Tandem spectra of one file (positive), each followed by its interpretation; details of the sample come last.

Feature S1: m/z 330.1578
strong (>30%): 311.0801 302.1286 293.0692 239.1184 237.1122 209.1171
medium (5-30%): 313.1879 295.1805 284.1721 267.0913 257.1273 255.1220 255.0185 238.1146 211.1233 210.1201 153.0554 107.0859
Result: Precursor loses C2H4 to 302.1286. Small ions: 153.0554 C8H9O3+, 107.0859 C8H11+. Retention time: 9.2 min.

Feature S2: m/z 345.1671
strong (>30%): 345.1674 [C18H26NaO5+ precursor] 327.1962 313.1804 310.2105 289.1047 [C14H18NaO5+] 285.1854 282.2149 271.1699 [C18H23O2+] 203.1431 [C14H19O+] 157.1011 121.1018 [C9H13+] 119.0859 [C9H11+] 115.0393 [C5H7O3+] 95.0860 [C7H11+]
medium (5-30%): 254.1466 171.1172 [C13H15+] 109.1016 [C8H13+] 81.0705 [C6H9+]
Result: The ion is C18H26NaO5+. Another ion of the same compound would help confirm this. (p = 0.94). Retention time: 10.2 min.

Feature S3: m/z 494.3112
strong (>30%): 218.1302 [C14H18O2+•]
medium (5-30%): 441.2632 217.1224 [C14H17O2+] 181.1223 [C11H17O2+]
weak (<5%): 413.2679 385.2020 355.1888 287.2001 219.1388 203.1432 203.1071 202.1354 177.0908 155.0704 127.0751 109.0650 107.0858 81.0703
Result: Likely formula C27H40O7 ([M+NH4]+, ion C27H44NO7+). (p = 0.75). Retention time: 10.5 min.

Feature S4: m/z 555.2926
strong (>30%): 555.2925 [C30H44NaO8+ precursor] 259.0943 [C13H16NaO4+] 243.1356 [C14H20NaO2+]
medium (5-30%): 499.2311 [C26H36NaO8+] 315.1569 [C17H24NaO4+] 276.0969 275.0890 [C13H16NaO5+] 263.1255 [C13H20NaO4+] 261.1455 233.1538 [C15H21O2+] 205.0475 [C9H10NaO4+]
weak (<5%): 443.1693 316.1646 299.1620 [C17H24NaO3+] 287.1631 284.1630 257.1519 220.0349
Result: Likely formula C30H44O8 ([M+Na]+, ion C30H44NaO8+). Another ion of the same compound would help confirm this. (p = 0.81). Retention time: 10.8 min.

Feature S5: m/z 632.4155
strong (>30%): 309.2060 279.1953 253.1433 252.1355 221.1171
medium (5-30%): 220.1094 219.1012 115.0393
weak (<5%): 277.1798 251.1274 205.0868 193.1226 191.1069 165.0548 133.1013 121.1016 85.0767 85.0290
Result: Best ion formula, uncertain: C36H58NO8+. Retention time: 11.3 min.

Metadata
Source given for the study: environmental samples
Mass spectrometer: Q Exactive
Preparation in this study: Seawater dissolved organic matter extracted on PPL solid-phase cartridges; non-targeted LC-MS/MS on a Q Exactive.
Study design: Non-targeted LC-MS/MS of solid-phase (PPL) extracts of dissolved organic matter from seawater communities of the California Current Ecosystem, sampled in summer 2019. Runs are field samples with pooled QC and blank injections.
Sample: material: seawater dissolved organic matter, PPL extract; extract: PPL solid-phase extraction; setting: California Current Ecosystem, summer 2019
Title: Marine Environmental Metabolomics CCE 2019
